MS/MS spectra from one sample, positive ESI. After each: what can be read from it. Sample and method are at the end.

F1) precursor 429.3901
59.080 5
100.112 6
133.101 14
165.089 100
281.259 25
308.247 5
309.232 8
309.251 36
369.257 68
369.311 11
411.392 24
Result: By mass alone: 133.101 C10H13+, 100.112 C6H14N+. No confident formula. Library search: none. Retention time: 3.3 min.

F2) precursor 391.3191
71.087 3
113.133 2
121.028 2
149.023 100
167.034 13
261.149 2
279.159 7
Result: Ion formula probably C25H43O3+. A better scan would help confirm this. Retention time: 15.2 min.

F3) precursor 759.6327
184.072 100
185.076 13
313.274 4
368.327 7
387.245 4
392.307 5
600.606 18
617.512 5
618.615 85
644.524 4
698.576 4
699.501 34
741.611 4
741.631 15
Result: Ion formula probably C43H88N2O6P+. Retention time: 8.0 min.
Peak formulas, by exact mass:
618.615 C41H80NO2+
600.606 C41H78NO+
313.274 C19H37O3+
184.072 C5H15NO4P+

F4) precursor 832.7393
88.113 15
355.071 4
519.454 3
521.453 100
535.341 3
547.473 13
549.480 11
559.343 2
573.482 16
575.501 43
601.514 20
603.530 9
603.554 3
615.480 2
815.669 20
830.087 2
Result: The ion is C52H98NO6+. A better scan would help confirm this. Retention time: 9.4 min.

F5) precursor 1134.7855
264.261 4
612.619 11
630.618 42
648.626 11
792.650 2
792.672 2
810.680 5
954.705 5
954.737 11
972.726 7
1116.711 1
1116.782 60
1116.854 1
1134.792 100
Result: Likely formula C60H111NO18 ([M+H]+, ion C60H112NO18+). Class: Sphingolipids. Retention time: 7.5 min.
Peak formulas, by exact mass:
1134.792 precursor
1116.782 C60H110NO17+ (H2O lost)
972.726 C58H100O11+•
954.737 C58H100NO9+
810.680 C48H92NO8+
648.626 C42H82NO3+
630.618 C42H80NO2+
Possible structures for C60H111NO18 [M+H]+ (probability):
CCCCCCCCCC=CCCC=CC(O)C(COC1OC(CO)C(OC2OC(CO)C(OC3OC(CO)C(O)C(O)C3O)C(O)C2O)C(O)C1O)NC(=O)CCCCCCCCCCCCCCCCCCCCCCC: 13%
CCCCCCCCCCCCCCCCCCCCCCCCCCCCCC=CCCC=CC(O)C(COC1OC(CO)C(OC2OC(CO)C(OC3OC(CO)C(O)C(O)C3O)C(O)C2O)C(O)C1O)NC(=O)CCC: 9%
CCCC=CCCC=CC(O)C(COC1OC(CO)C(OC2OC(CO)C(OC3OC(CO)C(O)C(O)C3O)C(O)C2O)C(O)C1O)NC(=O)CCCCCCCCCCCCCCCCCCCCCCCCCCCCC: 5%
iGb3Cer d18:1/24:1, CCCCCCCCC=CCCCCCCCCCCCCCC(=O)NC(COC1OC(CO)C(OC2OC(CO)C(O)C(OC3OC(CO)C(O)C(O)C3O)C2O)C(O)C1O)C(O)C=CCCCCCCCCCCCCC: 4%
CCCCCCCCCCCCCCCCCCCCCCCCCCCCC=CCCC=CC(O)C(COC1OC(CO)C(OC2OC(CO)C(OC3OC(CO)C(O)C(O)C3O)C(O)C2O)C(O)C1O)NC(=O)CCCC: 4%
other: 65%

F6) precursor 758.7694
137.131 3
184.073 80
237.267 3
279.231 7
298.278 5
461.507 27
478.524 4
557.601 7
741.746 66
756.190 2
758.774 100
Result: Mass differences fit NH3 to 741.746. Formula candidates: C49H101NNaO2+ (score 0.11, explains 75%). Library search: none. Retention time: 11.6 min.

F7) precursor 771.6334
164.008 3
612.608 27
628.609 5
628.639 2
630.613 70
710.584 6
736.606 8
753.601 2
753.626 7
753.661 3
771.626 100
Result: Mass differences fit H2O to 753.626, C2H8NO4P to 630.613. No confident formula. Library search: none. Retention time: 7.8 min.

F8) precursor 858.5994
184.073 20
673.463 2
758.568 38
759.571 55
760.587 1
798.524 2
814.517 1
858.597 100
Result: Likely formula C50H84NO8P ([M+H]+, ion C50H85NO8P+). Class: Glycerophospholipids. Retention time: 6.1 min.
Peak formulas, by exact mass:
858.597 precursor
184.073 C5H15NO4P+

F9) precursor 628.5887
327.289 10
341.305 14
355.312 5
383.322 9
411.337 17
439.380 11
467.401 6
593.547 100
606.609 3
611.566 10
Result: Ion formula probably C38H78NO5+. Retention time: 8.7 min.
Peak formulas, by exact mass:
593.547 C38H73O4+ (H2O + NH3 lost)
341.305 C21H41O3+
327.289 C20H39O3+

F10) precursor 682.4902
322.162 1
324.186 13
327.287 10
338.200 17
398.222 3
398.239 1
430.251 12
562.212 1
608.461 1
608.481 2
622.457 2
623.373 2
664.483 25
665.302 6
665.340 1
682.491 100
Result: Formula candidates: C44H64N3O3+ (score 0.18, explains 71%). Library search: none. Retention time: 3.2 min.

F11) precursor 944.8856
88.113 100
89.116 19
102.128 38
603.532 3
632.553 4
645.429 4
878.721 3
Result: By mass alone: 102.128 C6H16N+, 88.113 C5H14N+. No confident formula. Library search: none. Retention time: 10.3 min.

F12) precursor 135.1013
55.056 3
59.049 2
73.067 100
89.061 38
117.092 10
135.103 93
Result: Ion formula probably C6H15O3+. This spectrum alone may not be enough to confirm it. Some main peaks are unassigned, so the spectrum may be mixed. Retention time: 8.4 min.

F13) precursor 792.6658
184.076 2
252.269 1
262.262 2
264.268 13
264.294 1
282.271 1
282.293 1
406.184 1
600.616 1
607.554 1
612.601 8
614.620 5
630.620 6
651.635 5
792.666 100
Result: A weak lead: HexCer 42:2;O2, C48H91NO8, [M+H-H2O]+. Retention time: 7.9 min.
Peak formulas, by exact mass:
792.666 precursor
651.635 C45H81NO+•
630.620 C42H80NO2+
264.268 C18H34N+
252.269 C17H34N+
184.076 C12H10NO+

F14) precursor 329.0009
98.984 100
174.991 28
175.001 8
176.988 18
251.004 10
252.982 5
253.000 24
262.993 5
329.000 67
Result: No confident formula. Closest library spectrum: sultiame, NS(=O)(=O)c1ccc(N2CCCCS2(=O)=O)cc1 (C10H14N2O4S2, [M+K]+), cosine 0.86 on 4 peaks; too weak to name it. Retention time: 8.9 min.

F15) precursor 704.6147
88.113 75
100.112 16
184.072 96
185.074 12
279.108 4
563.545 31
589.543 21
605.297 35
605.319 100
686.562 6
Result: By mass alone: 100.112 C6H14N+, 88.113 C5H14N+. No confident formula. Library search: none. Retention time: 7.4 min.

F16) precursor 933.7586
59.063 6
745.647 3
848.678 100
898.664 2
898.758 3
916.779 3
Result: Ion formula probably C59H101N2O6+. This ion alone may not settle the call. Retention time: 9.8 min.
Peak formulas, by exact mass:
848.678 C54H90NO6+ (C5H11N lost)

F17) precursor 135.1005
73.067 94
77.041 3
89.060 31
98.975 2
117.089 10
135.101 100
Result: Mass differences fit H2O to 117.089. By mass alone: 89.060 C4H9O2+. Often a marker: 89.060 (polyethylene glycol unit); isomers are possible. No confident formula. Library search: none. Retention time: 7.4 min.

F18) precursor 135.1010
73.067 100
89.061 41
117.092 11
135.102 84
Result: Ion formula probably C6H15O3+. This spectrum alone may not be enough to confirm it. Some main peaks are unassigned, so the spectrum may be mixed. Retention time: 11.5 min.

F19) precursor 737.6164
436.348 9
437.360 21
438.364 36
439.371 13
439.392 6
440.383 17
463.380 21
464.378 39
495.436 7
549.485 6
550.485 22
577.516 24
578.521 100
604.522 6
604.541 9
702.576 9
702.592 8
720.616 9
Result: Ion formula probably C47H81N2O4+. This ion alone may not settle the call. Retention time: 9.4 min.

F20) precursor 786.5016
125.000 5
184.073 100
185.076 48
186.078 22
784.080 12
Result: The ion is C43H74NNaO8P+. Class: Glycerophospholipids. This ion alone may not settle the call. Retention time: 6.3 min.

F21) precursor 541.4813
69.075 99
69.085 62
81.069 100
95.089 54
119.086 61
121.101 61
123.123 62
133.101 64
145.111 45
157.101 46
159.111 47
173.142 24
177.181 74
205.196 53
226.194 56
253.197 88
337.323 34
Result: By mass alone: 157.101 C12H13+, 133.101 C10H13+, 121.101 C9H13+, 119.086 C9H11+. No confident formula. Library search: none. Retention time: 9.7 min.

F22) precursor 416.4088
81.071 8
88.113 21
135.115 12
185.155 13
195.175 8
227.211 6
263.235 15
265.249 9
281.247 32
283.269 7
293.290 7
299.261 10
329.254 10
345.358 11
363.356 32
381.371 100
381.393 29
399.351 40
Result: Mass differences fit H2O + NH3 to 381.371. No confident formula. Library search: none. Retention time: 3.3 min.

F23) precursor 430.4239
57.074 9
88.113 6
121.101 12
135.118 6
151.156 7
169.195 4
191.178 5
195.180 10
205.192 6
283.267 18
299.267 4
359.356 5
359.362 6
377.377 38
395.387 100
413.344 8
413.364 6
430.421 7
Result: Mass differences fit H2O + NH3 to 395.387. By mass alone: 135.118 C10H15+, 121.101 C9H13+. Formula candidates: C26H56NO3+ (score 0.45, explains 42%). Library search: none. Retention time: 3.8 min.

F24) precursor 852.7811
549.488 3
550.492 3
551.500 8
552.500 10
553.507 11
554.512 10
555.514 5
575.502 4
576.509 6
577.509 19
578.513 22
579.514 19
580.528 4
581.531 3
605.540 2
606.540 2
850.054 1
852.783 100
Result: No confident formula. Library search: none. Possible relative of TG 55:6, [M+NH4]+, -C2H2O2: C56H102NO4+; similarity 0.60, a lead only. Retention time: 10.4 min.

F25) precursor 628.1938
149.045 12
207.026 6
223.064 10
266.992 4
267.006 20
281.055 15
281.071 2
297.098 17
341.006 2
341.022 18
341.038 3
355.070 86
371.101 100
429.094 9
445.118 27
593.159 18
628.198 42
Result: Likely siloxane background ion. Retention time: 4.0 min.

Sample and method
Organism listed for the study: Homo sapiens
Project: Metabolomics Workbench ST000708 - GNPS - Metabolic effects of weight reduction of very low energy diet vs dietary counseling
